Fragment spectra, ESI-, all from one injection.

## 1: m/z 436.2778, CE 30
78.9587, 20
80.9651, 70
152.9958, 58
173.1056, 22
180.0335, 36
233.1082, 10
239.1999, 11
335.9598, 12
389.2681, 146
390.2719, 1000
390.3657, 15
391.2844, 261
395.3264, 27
Ion formula C25H39O6-; adduct and structure open. The selected precursor is its M+1 isotope peak. Eluted at 319 s.

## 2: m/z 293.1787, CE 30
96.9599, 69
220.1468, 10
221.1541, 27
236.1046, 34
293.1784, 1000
[M-H]- of C14H30O4S; a weak lead is Myristyl sulfate, CCCCCCCCCCCCCCOS(=O)(=O)O or something close to it. Class: Organic sulfuric acids and derivatives. Eluted at 319 s.
Annotated peaks: m/z 96.9599 HO4S- (C14H28 lost); m/z 221.1541 C14H21O2- (H8O2S lost); m/z 293.1784 precursor
Ranked candidates for C14H30O4S [M-H]-: Myristyl sulfate, CCCCCCCCCCCCCCOS(=O)(=O)O 0.51; sodium-tetradecyl-sulfate, CCCCC(CC)CCC(CC(C)C)OS(=O)(=O)O 0.11; other 0.38

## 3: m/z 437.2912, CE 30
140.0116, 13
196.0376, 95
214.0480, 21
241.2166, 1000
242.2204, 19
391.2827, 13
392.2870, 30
Ion formula C25H41O6-; adduct and structure open. Class: Steroids and steroid derivatives. This scan alone may not settle the call. Eluted at 319 s.
Annotated peaks: m/z 241.2166 C15H29O2- (C10H12O4 lost)

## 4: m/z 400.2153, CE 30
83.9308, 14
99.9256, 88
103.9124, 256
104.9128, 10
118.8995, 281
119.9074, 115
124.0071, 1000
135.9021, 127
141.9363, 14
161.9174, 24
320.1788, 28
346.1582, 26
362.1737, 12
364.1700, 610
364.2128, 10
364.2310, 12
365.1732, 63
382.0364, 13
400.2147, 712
Candidate ion formulas, none certain: C20H34NO5S- (35% of fragment height). The spectrum may be mixed. Eluted at 319 s.

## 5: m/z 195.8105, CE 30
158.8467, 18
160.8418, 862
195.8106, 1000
Likely inorganic or metal-containing ion. Eluted at 322 s.

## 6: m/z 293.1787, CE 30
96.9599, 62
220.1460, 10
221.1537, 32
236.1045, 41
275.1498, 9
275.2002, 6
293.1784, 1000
[M-H]- of C14H30O4S; a weak lead is Myristyl sulfate, CCCCCCCCCCCCCCOS(=O)(=O)O or something close to it. Class: Organic sulfuric acids and derivatives. This scan alone may not settle the call. Eluted at 323 s.
Annotated peaks: m/z 96.9599 HO4S- (C14H28 lost); m/z 221.1537 C14H21O2- (H8O2S lost); m/z 293.1784 precursor
Ranked candidates for C14H30O4S [M-H]-: Myristyl sulfate, CCCCCCCCCCCCCCOS(=O)(=O)O 0.63; other 0.37

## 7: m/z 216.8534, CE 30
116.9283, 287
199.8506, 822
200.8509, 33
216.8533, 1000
Likely inorganic or metal-containing ion. Eluted at 321 s.

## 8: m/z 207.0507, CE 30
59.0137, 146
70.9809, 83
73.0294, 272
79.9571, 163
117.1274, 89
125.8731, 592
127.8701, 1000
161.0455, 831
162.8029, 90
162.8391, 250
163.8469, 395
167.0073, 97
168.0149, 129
Ion formula C7H11O7-; adduct and structure open. Some main peaks are unassigned, so the spectrum may be mixed. Eluted at 322 s.

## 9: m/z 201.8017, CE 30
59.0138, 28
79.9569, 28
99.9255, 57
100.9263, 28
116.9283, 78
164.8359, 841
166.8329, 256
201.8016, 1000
Likely inorganic or metal-containing ion. Eluted at 323 s.

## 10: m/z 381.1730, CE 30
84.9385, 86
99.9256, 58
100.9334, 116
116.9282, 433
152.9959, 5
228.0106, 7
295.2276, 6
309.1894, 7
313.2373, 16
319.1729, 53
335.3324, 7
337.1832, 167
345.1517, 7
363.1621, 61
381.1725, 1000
Reads as chromium adduct ion (CrC18H33O5-). Eluted at 319 s.

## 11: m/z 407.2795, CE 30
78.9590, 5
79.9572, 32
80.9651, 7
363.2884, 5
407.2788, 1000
Tentative composition C24H39O5-. This scan alone may not settle the call. Eluted at 319 s.

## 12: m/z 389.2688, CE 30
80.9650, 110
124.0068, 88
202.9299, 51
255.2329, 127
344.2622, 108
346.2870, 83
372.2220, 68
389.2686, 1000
Ion formula C24H37O4-; adduct and structure open. This scan alone may not settle the call. Eluted at 319 s.

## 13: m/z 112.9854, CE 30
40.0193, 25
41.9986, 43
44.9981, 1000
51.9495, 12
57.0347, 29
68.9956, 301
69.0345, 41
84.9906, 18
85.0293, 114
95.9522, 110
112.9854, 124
Ion formula C2F3O2-; adduct and structure open. Some main peaks are unassigned, so the spectrum may be mixed. Eluted at 322 s.

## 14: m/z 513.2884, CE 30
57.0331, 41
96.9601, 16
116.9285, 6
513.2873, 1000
Tentative composition C27H45O7S-. Eluted at 319 s.

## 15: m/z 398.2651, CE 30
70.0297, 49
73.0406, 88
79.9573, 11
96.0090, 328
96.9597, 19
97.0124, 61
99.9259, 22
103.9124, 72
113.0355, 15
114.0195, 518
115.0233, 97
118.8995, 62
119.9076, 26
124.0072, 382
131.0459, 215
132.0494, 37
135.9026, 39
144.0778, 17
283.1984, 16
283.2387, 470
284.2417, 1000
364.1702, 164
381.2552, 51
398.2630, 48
Ion formula C20H36N3O5-; adduct and structure open. Eluted at 322 s.

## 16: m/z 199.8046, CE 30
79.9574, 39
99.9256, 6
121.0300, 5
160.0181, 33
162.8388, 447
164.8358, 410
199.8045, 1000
Likely inorganic or metal-containing ion. Eluted at 322 s.

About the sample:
Organism: Mus musculus
Mass spectrometer: Thermo Orbitrap Exploris 120
Sample metadata: time: 8 weeks; material: ileal contents; strain: C57BL/6J; treatment: saline control (gavage); extract: 80% methanol-water; dose: 0 mg/kg
Data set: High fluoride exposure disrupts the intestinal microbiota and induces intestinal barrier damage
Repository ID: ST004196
